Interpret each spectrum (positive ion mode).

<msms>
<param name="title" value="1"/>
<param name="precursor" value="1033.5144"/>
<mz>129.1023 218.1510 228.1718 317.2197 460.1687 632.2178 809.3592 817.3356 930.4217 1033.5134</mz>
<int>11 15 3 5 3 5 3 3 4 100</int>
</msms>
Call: Formula: undetermined. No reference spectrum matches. Elutes at 4.2 min.

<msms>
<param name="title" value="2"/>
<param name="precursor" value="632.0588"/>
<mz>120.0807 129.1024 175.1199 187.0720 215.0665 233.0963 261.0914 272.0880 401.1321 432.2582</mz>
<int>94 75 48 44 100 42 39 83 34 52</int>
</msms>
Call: Formula: undetermined. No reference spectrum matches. Elutes at 4.2 min.

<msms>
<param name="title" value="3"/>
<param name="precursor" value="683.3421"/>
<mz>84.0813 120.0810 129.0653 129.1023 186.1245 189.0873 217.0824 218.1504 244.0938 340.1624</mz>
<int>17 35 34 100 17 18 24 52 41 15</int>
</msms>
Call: Fragments with one fitting formula: 84.0813 C5H10N+. Often a marker: 84.0813 (lysine or pipecolate immonium); isomers are possible. Formula: undetermined. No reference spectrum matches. Elutes at 4.2 min.

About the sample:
Source given for the study: food metagenome
Instrument: maXis
Sample: food type: Catfish_cooked_NS_as_to_cooking_method; setting: food; extract: ethanol; method: C18 RP-UHPLC, positive mode, Bruker maXis Impact; material: african catfish
Dataset: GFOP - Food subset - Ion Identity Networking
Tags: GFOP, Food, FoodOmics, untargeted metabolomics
